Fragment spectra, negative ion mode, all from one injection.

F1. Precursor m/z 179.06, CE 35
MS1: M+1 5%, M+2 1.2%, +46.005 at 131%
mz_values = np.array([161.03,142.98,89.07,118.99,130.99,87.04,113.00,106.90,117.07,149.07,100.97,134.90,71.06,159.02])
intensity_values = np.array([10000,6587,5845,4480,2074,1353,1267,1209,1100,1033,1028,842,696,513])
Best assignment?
Ion formula probably C6H11O6-. Another ion of the same compound would help confirm this. tR 30.9 min.

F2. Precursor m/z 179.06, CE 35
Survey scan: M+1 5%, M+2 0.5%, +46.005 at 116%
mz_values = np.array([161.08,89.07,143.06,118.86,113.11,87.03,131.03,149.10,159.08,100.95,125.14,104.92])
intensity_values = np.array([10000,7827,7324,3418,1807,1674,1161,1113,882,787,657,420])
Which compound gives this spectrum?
Ion formula probably C6H11O6-. Another ion of the same compound would help confirm this. tR 30.9 min.

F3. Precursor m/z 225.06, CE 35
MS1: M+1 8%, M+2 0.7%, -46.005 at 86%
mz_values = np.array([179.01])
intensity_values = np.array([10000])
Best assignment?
Ion formula probably C7H13O8-. This scan alone may not settle the call. tR 30.9 min.

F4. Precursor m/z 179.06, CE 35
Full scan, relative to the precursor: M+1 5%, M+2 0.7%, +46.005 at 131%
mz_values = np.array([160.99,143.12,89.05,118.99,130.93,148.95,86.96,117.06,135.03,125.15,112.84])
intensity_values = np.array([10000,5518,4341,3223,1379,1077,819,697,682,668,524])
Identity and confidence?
Ion formula probably C6H11O6-. Another ion of the same compound would help confirm this. tR 30.7 min.

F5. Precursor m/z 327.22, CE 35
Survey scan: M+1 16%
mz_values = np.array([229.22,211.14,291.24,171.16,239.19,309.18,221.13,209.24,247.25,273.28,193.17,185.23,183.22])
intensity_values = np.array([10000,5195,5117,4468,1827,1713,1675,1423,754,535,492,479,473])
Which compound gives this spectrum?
Ion formula probably C18H31O5-. This scan alone may not settle the call. tR 30.1 min.

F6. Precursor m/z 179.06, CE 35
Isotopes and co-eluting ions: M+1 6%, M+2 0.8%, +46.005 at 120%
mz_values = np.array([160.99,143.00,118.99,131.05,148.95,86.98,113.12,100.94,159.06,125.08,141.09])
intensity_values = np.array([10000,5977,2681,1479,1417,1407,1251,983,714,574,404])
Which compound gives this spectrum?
Ion formula probably C6H11O6-. Another ion of the same compound would help confirm this. tR 30.6 min.

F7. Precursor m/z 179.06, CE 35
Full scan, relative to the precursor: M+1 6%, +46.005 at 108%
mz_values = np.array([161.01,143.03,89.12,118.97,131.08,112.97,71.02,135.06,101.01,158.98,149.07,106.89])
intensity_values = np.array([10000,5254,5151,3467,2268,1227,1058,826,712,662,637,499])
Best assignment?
Ion formula probably C6H11O6-. Another ion of the same compound would help confirm this. tR 30.9 min.

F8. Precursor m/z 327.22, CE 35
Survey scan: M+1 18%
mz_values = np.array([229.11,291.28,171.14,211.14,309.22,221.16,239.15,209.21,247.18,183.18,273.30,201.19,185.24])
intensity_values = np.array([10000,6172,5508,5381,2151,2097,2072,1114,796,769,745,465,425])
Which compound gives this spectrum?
Ion formula probably C18H31O5-. This scan alone may not settle the call. tR 30.1 min.

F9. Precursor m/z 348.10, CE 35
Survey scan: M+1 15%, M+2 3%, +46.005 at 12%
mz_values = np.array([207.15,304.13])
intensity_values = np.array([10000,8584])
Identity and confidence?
Ion formula probably C16H18N3O4S-. This scan alone may not settle the call. tR 30.9 min.

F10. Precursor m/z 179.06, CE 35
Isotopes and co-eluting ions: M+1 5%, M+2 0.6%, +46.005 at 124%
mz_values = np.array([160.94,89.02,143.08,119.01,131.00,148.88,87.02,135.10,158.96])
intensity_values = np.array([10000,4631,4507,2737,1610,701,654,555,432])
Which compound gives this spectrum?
Ion formula probably C6H11O6-. Another ion of the same compound would help confirm this. tR 30.5 min.

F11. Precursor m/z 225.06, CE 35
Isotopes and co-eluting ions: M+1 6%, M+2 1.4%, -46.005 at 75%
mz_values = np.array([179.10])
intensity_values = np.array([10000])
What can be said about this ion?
Ion formula probably C7H13O8-. This scan alone may not settle the call. tR 30.9 min.

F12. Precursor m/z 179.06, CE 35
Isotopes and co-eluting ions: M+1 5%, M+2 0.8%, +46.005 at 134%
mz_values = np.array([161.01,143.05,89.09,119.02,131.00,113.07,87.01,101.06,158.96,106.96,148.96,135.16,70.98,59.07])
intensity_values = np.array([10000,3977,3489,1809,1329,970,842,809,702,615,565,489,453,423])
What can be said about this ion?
Ion formula probably C6H11O6-. Another ion of the same compound would help confirm this. tR 30.9 min.

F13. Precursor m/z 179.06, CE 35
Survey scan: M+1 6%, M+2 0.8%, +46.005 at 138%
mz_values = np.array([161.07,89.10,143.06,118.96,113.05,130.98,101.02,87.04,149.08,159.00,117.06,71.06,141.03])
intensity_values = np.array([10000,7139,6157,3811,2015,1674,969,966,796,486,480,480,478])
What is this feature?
Ion formula probably C6H11O6-. Another ion of the same compound would help confirm this. tR 30.7 min.

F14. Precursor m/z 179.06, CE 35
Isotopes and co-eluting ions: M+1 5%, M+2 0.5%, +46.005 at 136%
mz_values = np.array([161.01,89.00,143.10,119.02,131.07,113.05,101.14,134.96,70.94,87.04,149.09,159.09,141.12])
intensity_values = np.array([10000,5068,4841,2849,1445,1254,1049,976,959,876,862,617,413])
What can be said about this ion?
Ion formula probably C6H11O6-. Another ion of the same compound would help confirm this. tR 30.8 min.

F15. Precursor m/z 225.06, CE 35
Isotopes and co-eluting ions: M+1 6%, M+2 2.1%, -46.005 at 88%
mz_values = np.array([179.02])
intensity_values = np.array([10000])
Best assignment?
Ion formula probably C7H13O8-. tR 30.8 min.

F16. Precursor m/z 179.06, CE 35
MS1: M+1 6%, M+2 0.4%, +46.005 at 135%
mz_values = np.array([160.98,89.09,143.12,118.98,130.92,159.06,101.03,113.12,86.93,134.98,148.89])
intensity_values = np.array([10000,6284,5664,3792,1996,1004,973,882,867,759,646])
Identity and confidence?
Ion formula probably C6H11O6-. Another ion of the same compound would help confirm this. tR 30.7 min.

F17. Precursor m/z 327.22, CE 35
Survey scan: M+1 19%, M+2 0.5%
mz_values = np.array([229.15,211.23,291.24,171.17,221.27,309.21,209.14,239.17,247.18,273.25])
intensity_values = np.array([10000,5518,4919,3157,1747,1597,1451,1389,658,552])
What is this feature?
Ion formula probably C18H31O5-. This scan alone may not settle the call. tR 30.0 min.

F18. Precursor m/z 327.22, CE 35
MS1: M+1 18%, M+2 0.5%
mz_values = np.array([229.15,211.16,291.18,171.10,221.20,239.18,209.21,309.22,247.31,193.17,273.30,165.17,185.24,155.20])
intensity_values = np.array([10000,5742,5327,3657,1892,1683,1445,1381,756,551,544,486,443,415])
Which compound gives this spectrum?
Ion formula probably C18H31O5-. This scan alone may not settle the call. tR 30.1 min.

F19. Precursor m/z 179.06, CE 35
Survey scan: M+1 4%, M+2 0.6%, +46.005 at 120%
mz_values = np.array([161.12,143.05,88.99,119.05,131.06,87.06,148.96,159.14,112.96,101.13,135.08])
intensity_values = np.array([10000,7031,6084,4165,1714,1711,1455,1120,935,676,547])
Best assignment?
Ion formula probably C6H11O6-. Another ion of the same compound would help confirm this. tR 30.6 min.

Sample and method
Listed for the study as a whole: Jatropha curcas, blank sample
Mass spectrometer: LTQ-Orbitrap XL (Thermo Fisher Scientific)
This injection: isolate: KDRI2022_SE15_JC0004; organism: Jatropha curcas; tissue: fruit
Data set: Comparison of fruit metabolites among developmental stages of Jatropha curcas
